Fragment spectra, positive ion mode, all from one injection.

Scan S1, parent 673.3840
527.316	24	C26H48NaO9+ (loss of C6H10O4)
503.253	16	C24H39O11+ (loss of C8H19NaO2)
406.167	7
382.262	19
381.261	100
373.101	9	C12H21O13+
357.195	11	C18H29O7+
344.125	10
333.115	17
315.105	68
313.155	9
211.127	8
206.788	9
85.034	10
Tentatively Rha-Rha-C10-C10, CCCCCCCC(CC(=O)O)OC(=O)CC(CCCCCCC)OC1OC(C)C(O)C(O)C1OC1OC(C)C(O)C(O)C1O or a related isomer (C32H58O13, [M+Na]+). Estimated probability 0.62. Eluted at 5.4 min.
Structure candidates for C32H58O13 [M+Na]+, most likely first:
Rha-Rha-C10-C10, CCCCCCCC(CC(=O)O)OC(=O)CC(CCCCCCC)OC1OC(C)C(O)C(O)C1OC1OC(C)C(O)C(O)C1O (0.62)
CCCCCCCC(CC(=O)O)OC(=O)CC(CCCCCCC)OC1OC(C)C(O)C(OC2OC(C)C(O)C(O)C2O)C1O (0.06)
CCCCCCCC(CC(=O)O)OC(=O)CC(CCCCCCC)OC1(OC2OC(C)C(O)C(O)C2O)COC(C)C(O)C1O (0.05)
CCCCCC(C)C(CC(=O)O)OC(=O)CC(OC1OC(C)C(O)C(O)C1OC1OC(C)C(O)C(O)C1O)C(C)CCCCC (0.04)
none of these (0.23)

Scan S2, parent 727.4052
515.288	19
514.285	100
496.274	8
397.206	40
369.214	24
285.125	15
284.125	82
244.139	7
243.137	10
230.120	7
229.155	13	C11H21N2O3+
186.126	16
155.081	11	C7H11N2O2+
127.086	7	C6H11N2O+
Best ion formula, uncertain: C32H55N8O11+. Estimated probability 0.88. Eluted at 2.6 min.

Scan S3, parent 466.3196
413.283	31
412.285	100	C26H38NO3+ (loss of 3 H2O)
338.255	36
337.252	90	C24H33O+ (loss of C2H11NO5)
320.247	19	C16H34NO5+ (loss of C10H10O)
319.240	45	C24H31+ (loss of C2H13NO6)
227.155	33
213.161	24
209.133	27	C16H17+
199.148	28	C15H19+
185.130	27
183.118	34	C14H15+
171.114	26
158.080	28	C7H12NO3+
Tentatively glycocholic acid, CC(CCC(=O)NCC(=O)O)C1CCC2C3C(O)CC4CC(O)CCC4(C)C3CC(O)C12C (C26H43NO6, [M+H]+). Estimated probability 0.54. Eluted at 3.9 min.
Structure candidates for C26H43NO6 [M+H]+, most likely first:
glycocholic acid, CC(CCC(=O)NCC(=O)O)C1CCC2C3C(O)CC4CC(O)CCC4(C)C3CC(O)C12C (0.54)
CC(CCC(=O)NCC(=O)O)C1CCC2C3(O)CCC4CC(O)CCC4(C)C3CC(O)C12C (0.06)
none of these (0.40)

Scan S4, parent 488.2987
488.295	100	C26H43NNaO6+ precursor
486.272	7
471.272	6	C26H40NaO6+ (loss of NH3)
470.280	6
413.267	17	C24H38NaO4+ (loss of C2H5NO2)
325.122	6
319.241	6
266.170	15	C13H25NNaO3+
265.155	5	C17H22NaO+
229.154	6	C14H22NaO+
227.146	10
199.142	5
182.075	6
146.105	6
Best ion formula, uncertain: C26H43NNaO6+. Estimated probability 0.66. Eluted at 4.0 min.

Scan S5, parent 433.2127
412.178	4
351.256	4
344.054	4
205.098	10	C11H13N2O2+
197.114	4
190.126	5
189.074	32
188.071	100	C11H10NO2+
173.147	4
159.095	13
147.062	5
146.058	66
132.082	5	C9H10N+
118.059	4
Best ion formula, uncertain: C26H29N2O4+. A better scan would help confirm this. Estimated probability 0.68. Eluted at 1.6 min.

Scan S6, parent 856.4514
644.327	30
643.331	55
497.233	25
496.270	24
478.263	16
398.206	23
397.208	93
369.211	32
311.183	13
285.123	16
284.123	100
244.131	15
229.157	18	C16H21O+
155.082	18	C7H11N2O2+
Ion C37H62N9O14+, likely [M+H]+ of C37H61N9O14; structure open. A better scan would help confirm this. Estimated probability 0.77. Eluted at 2.4 min.

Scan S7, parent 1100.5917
1100.586	11	C55H78N11O13+ precursor
838.454	20
609.341	16
595.325	34
594.325	100
366.217	14
365.219	68
360.189	11
338.227	27
337.223	58
263.138	17
252.138	13	C17H18NO+
245.125	11
230.113	32
Ion formula C55H78N11O13+; adduct and structure open. Estimated probability 0.98. Eluted at 3.2 min.

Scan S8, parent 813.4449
597.321	32
529.302	16
528.304	75
496.279	14
318.165	43
313.200	14
312.190	100
294.184	20
286.143	14
244.133	18
229.148	13
217.117	42
211.144	30	C11H19N2O2+
183.153	18
Ion C36H61N8O13+, likely [M+H]+ of C36H60N8O13; structure open. A better scan would help confirm this. Estimated probability 0.75. Eluted at 2.3 min.

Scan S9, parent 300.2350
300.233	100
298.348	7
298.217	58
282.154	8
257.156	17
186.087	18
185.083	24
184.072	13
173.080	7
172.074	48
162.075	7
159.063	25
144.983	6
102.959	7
Ion formula C20H30NO+; adduct and structure open. A better scan would help confirm this. Eluted at 5.5 min.

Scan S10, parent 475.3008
473.372	4
419.233	4
364.173	10
363.170	100	C20H28O4P+ (loss of C8H16)
362.187	15
308.112	14
307.108	87	C16H20O4P+ (loss of C12H24)
306.124	11
252.050	9
251.047	98
250.069	4
175.014	3
Ion C28H44O4P+, likely [M+H]+ of C28H43O4P; structure open. Estimated probability 0.88. Eluted at 6.9 min.
Structure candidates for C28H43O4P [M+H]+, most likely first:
bis(2,4-ditert-butylphenyl) hydrogen phosphate, CC(C)(C)c1ccc(OP(=O)(O)Oc2ccc(C(C)(C)C)cc2C(C)(C)C)c(C(C)(C)C)c1 (0.30)
bis(2,6-ditert-butylphenyl) hydrogen phosphate, CC(C)(C)c1cccc(C(C)(C)C)c1OP(=O)(O)Oc1c(C(C)(C)C)cccc1C(C)(C)C (0.07)
CC(C)(C)CC(C)(C)c1ccc(OP(=O)(O)Oc2ccc(C(C)(C)CC(C)(C)C)cc2)cc1 (0.04)
bis(3,5-ditert-butylphenyl) hydrogen phosphate, CC(C)(C)c1cc(OP(=O)(O)Oc2cc(C(C)(C)C)cc(C(C)(C)C)c2)cc(C(C)(C)C)c1 (0.03)
none of these (0.56)

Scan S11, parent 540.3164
537.308	11
426.270	10
409.253	8
391.239	9	C25H31N2O2+ (loss of C4H11N3O3)
308.194	12
216.144	9
215.140	100	C10H19N2O3+
211.144	15	C11H19N2O2+
201.132	10
200.141	47
195.112	11	C10H15N2O2+
183.145	12
155.119	16	C8H15N2O+
86.094	11
Best ion formula, uncertain: C29H42N5O5+. Another ion of the same compound would help confirm this. Estimated probability 0.64. Eluted at 3.0 min.

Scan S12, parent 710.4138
496.278	18
478.263	20
421.243	17
393.247	20
385.238	20
326.176	30
280.167	18
272.161	66
230.115	14
215.140	100	C10H19N2O3+
209.091	22	C10H13N2O3+
199.108	32	C9H15N2O3+
197.125	16	C5H17N4O4+
155.085	23	C12H11+
Tentatively CC(C)CC(NC(=O)C(NC(=O)C1CCCN1C(=O)C(N)CCC(=O)O)C(C)C)C(=O)NCC(=O)N1CCCC1C(=O)NC(C(=O)O)C(C)C or a related isomer (C33H55N7O10, [M+H]+). Likely class: Polypeptides. Estimated probability 0.63. Eluted at 2.8 min.
Structure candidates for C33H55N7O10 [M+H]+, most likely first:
CC(C)CC(NC(=O)C(NC(=O)C1CCCN1C(=O)C(N)CCC(=O)O)C(C)C)C(=O)NCC(=O)N1CCCC1C(=O)NC(C(=O)O)C(C)C (0.63)
none of these (0.37)

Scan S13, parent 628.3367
416.221	23
415.217	100
285.129	15
284.124	62
261.149	9	C16H21O3+
244.138	11
243.137	9
229.156	12	C11H21N2O3+
215.135	17
214.126	9
187.072	11
186.122	38
155.082	32	C7H11N2O2+
127.087	9	C6H11N2O+
Ion C27H46N7O10+, likely [M+H]+ of C27H45N7O10; structure open. A better scan would help confirm this. Estimated probability 0.82. Eluted at 2.3 min.

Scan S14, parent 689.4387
689.442	6	C34H57N8O7+ precursor
461.280	8
439.287	15
331.163	5
326.211	10
252.158	6
251.148	40
230.157	13
229.156	100
223.156	14
215.139	12
211.141	8
178.137	7
110.071	13	C5H8N3+
Ion C34H57N8O7+, likely [M+H]+ of C34H56N8O7; structure open. Estimated probability 0.92. Eluted at 3.1 min.
Structure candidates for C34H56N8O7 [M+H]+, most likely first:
CC(C)CC(NC(=O)C1CCCN1C(=O)C(CC(C)C)NC(=O)C1CCCN1C(=O)C(CC(C)C)NC(=O)C(N)Cc1cnc[nH]1)C(=O)O (0.28)
none of these (0.72)

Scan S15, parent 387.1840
296.168	6
268.271	9
215.136	8
196.197	6
185.088	7
175.017	8
121.068	12
119.059	8
106.073	6
105.069	100	C8H9+
97.101	6	C7H13+
93.068	25	C7H9+
91.053	6	C7H7+
87.044	7	C4H7O2+
Best ion formula, uncertain: C22H27O6+. Estimated probability 0.58. Eluted at 4.5 min.
Structure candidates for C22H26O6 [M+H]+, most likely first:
Cc1ccc(C2OC3COC(c4ccc(C)cc4)OC3C(C(O)CO)O2)cc1 (0.48)
none of these (0.52)

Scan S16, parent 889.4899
628.353	8
627.354	13
399.196	7
385.227	7
384.231	8
383.229	100
360.196	5
286.180	13
263.138	5
245.126	11
244.128	7
229.155	22	C11H21N2O3+
217.132	10
183.145	5
Tentatively CCC(C)C(NC(=O)C1CCCN1C(=O)CNC(=O)C1CCCN1C(=O)C(Cc1ccccc1)NC(=O)C1CCCN1C(=O)C(Cc1ccc(O)cc1)NC(=O)C(N)C(C)C)C(=O)O or a related isomer (C46H64N8O10, [M+H]+). Estimated probability 0.51. Eluted at 3.3 min.
Structure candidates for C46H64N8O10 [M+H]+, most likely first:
CCC(C)C(NC(=O)C1CCCN1C(=O)CNC(=O)C1CCCN1C(=O)C(Cc1ccccc1)NC(=O)C1CCCN1C(=O)C(Cc1ccc(O)cc1)NC(=O)C(N)C(C)C)C(=O)O (0.38)
none of these (0.62)

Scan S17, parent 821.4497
607.309	15
550.287	20
438.198	23
437.204	71
409.204	33
385.248	28
338.133	17
272.159	32
263.139	12
254.163	11
229.154	37
215.138	100
197.129	14	C10H17N2O2+
169.132	46
Ion C38H61N8O12+, likely [M+H]+ of C38H60N8O12; structure open. A better scan would help confirm this. Estimated probability 0.85. Eluted at 3.2 min.
Structure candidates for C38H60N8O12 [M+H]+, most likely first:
CC(C)CC(NC(=O)C(NC(=O)C1CCCN1C(=O)C(CCC(=O)O)NC(=O)C1CCC(=O)N1)C(C)C)C(=O)NCC(=O)N1CCCC1C(=O)NC(C(=O)O)C(C)C (in silico) (0.16)
none of these (0.84)

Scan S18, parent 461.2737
360.197	16
263.136	11
230.158	12
229.156	100
211.147	17
205.105	27
201.118	8
197.124	11
185.167	13
183.154	14
157.093	24	C5H14N2NaO2+
104.055	8
81.061	8
70.065	23	C4H8N+
Ion C22H38N4NaO5+, likely [M+Na]+ of C22H38N4O5; structure open. Likely class: Polypeptides. Another ion of the same compound would help confirm this. Estimated probability 0.89. Eluted at 2.6 min.

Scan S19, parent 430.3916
312.299	16
311.295	100	C20H39O2+ (loss of C5H13NO2)
216.121	4
71.082	3
Tentatively bis(2-hydroxyethyl)-methyl-(2-octadecanoyloxyethyl)azanium, CCCCCCCCCCCCCCCCCC(=O)OCC[N+](C)(CCO)CCO or a related isomer (C25H52NO4, [M]+). Estimated probability 0.60. Eluted at 5.8 min.
Structure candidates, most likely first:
bis(2-hydroxyethyl)-methyl-(2-octadecanoyloxyethyl)azanium, CCCCCCCCCCCCCCCCCC(=O)OCC[N+](C)(CCO)CCO as [M]+ (0.60)
2-(2-prop-2-enoxyethoxy)ethyl octadecanoate, C=CCOCCOCCOC(=O)CCCCCCCCCCCCCCCCC as [M+NH4]+ (0.04)
2-[2-[2-(methylamino)ethoxy]ethoxy]ethyl octadecanoate, CCCCCCCCCCCCCCCCCC(=O)OCCOCCOCCNC as [M+H]+ (0.03)
none of these (0.33)

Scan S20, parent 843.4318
843.421	100	C38H60N8NaO12+ precursor
744.354	30
603.348	34
559.359	11
540.259	9
530.286	13
504.283	19
437.199	14
326.192	10
230.152	13
229.155	48
215.145	25	C15H19O+
195.115	12
155.090	20
Ion C38H60N8NaO12+, likely [M+Na]+ of C38H60N8O12; structure open. Another ion of the same compound would help confirm this. Estimated probability 0.75. Eluted at 3.1 min.

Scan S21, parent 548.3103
324.157	11
287.182	20
286.177	100
235.143	24	C13H19N2O2+
229.144	13
217.130	9	C8H17N4O3+
211.144	41	C11H19N2O2+
199.104	12	C4H15N4O5+
197.124	12	C5H17N4O4+
189.120	16
184.151	18
183.150	71	C10H19N2O+
137.079	11
136.076	15	C8H10NO+
Best ion formula, uncertain: C27H42N5O7+. Another ion of the same compound would help confirm this. Estimated probability 0.69. Eluted at 2.5 min.

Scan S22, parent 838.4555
838.451	24	C41H60N9O10+ precursor
609.342	26
595.329	35
594.325	100
366.222	15
365.220	65
338.228	19
337.226	57
252.136	24
245.129	16
230.114	41
217.137	24
183.150	28	C10H19N2O+
155.081	23	C7H11N2O2+
Tentatively CCC(C)C(NC(=O)C1CCCN1C(=O)CNC(=O)C1CCCN1C(=O)C(Cc1ccccc1)NC(=O)C1CCCN1)C(=O)N1CCCC1C(=O)NC(CC(N)=O)C(=O)O or a related isomer (C41H59N9O10, [M+H]+). Likely class: Peptidomimetics. Estimated probability 0.51. Eluted at 2.9 min.
Structure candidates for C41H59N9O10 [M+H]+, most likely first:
CCC(C)C(NC(=O)C1CCCN1C(=O)CNC(=O)C1CCCN1C(=O)C(Cc1ccccc1)NC(=O)C1CCCN1)C(=O)N1CCCC1C(=O)NC(CC(N)=O)C(=O)O (0.51)
CC(C)CC(NC(=O)C1CCCN1C(=O)CNC(=O)C1CCCN1C(=O)C(Cc1ccccc1)NC(=O)C1CCCN1)C(=O)N1CCCC1C(=O)NC(CC(N)=O)C(=O)O (in silico) (0.05)
none of these (0.44)

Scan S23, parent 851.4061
527.636	4
524.960	4
461.189	4
456.195	3
439.195	11
438.196	42
437.193	100
434.312	4
409.156	4
276.116	4
269.107	3
217.125	6	C14H17O2+
Best ion formula, uncertain: C48H60NaO12+. Estimated probability 0.79. Eluted at 4.9 min.
Structure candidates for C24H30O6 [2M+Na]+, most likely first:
Eplerenone, COC(=O)C1CC2=CC(=O)CCC2(C)C23OC2CC2(C)C(CCC24CCC(=O)O4)C13 (0.30)
none of these (0.70)

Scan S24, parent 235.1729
235.169	97	C15H23O2+ precursor
219.141	10	C14H19O2+ (loss of CH4)
207.109	5
191.138	5
180.107	20
179.106	100	C11H15O2+ (*c1cc(C=O)cc(C(C)(C)C)c1O)
177.095	7
163.072	5
155.902	5
135.081	4
123.042	5
120.083	4
107.051	4	C7H7O+ (loss of C8H16O)
96.055	5
[M+H]+ of C15H22O2, probably 3,5-Ditert-butyl-4-hydroxybenzaldehyde, CC(C)(C)c1cc(C=O)cc(C(C)(C)C)c1O. Estimated probability 0.89. Eluted at 5.5 min.
Structure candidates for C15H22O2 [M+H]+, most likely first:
3,5-Ditert-butyl-4-hydroxybenzaldehyde, CC(C)(C)c1cc(C=O)cc(C(C)(C)C)c1O (0.89)
3,5-Di-tert-butylsalicylaldehyde, CC(C)(C)c1cc(C=O)c(O)c(C(C)(C)C)c1 (0.05)
none of these (0.06)

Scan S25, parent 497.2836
455.390	9
443.198	9
442.222	42
441.213	100	C24H35NaO4P+ (loss of C4H8)
385.149	16
365.250	9
256.135	9
253.057	8	C10H15NaO4P+
244.169	10
217.171	7
216.149	7
195.097	9
158.003	9
147.062	7
Tentatively bis(2,4-ditert-butylphenyl) hydrogen phosphate, CC(C)(C)c1ccc(OP(=O)(O)Oc2ccc(C(C)(C)C)cc2C(C)(C)C)c(C(C)(C)C)c1 (C28H43O4P, [M+Na]+). Another ion of the same compound would help confirm this. Estimated probability 0.61. Eluted at 6.9 min.

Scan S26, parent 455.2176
245.145	18
237.110	11
229.123	30	C15H17O2+
215.140	18	C10H19N2O3+
211.143	66	C11H19N2O2+
209.096	37	C15H13O+
199.097	13
184.115	12
183.112	41	C9H15N2O2+
181.097	100	C9H13N2O2+
141.103	11	C7H13N2O+
118.091	15
110.069	12
98.096	11	C6H12N+
Ion C20H31N4O8+, likely [M+H]+ of C20H30N4O8; structure open. A better scan would help confirm this. Estimated probability 0.73. Eluted at 2.4 min.
Structure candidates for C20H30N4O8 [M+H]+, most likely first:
CC(C)C(NC(=O)C1CCCN1C(=O)C(CCC(=O)O)NC(=O)C1CCC(=O)N1)C(=O)O (in silico) (0.16)
none of these (0.84)

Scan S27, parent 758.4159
589.307	6
588.303	14
415.244	5
388.237	5
387.237	7
345.185	11
344.183	100
326.176	6
268.169	9
245.130	12
227.104	22
217.134	17	C13H17N2O+
199.111	8	C14H15O+
171.114	6	C8H15N2O2+
Ion C37H56N7O10+, likely [M+H]+ of C37H55N7O10; structure open. Estimated probability 0.86. Eluted at 3.0 min.
Structure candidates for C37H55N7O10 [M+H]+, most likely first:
CC(NC(=O)C(N)C(C)C)C(=O)N1CCCC1C(=O)NC(Cc1ccccc1)C(=O)N1CCCC1C(=O)NC(CCC(=O)O)C(=O)NC(C(=O)O)C(C)C (in silico) (0.22)
none of these (0.78)

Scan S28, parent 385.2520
275.116	8
274.122	12
273.121	100	C11H21N4S2+ (loss of C8H16)
162.991	4
161.995	5
160.995	80
118.974	9	C2H3N2S2+
102.011	32
Ion C19H37N4S2+, likely [M+H]+ of C19H36N4S2; structure open. Estimated probability 0.71. Eluted at 7.6 min.
Structure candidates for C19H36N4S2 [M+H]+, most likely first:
6-(dioctylamino)-1H-1,3,5-triazine-2,4-dithione, CCCCCCCCN(CCCCCCCC)c1nc(=S)[nH]c(=S)[nH]1 (0.10)
6-[bis(2-ethylhexyl)amino]-1H-1,3,5-triazine-2,4-dithione, CCCCC(CC)CN(CC(CC)CCCC)c1nc(=S)[nH]c(=S)[nH]1 (0.06)
none of these (0.84)

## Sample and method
Organism or sample type: Pseudomonas aeruginosa
Instrument: microTOF LC
Preparation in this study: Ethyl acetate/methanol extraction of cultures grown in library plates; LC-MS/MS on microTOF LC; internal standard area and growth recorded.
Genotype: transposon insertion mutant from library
Extract: ethyl acetate/methanol
Strain: PA14
Project: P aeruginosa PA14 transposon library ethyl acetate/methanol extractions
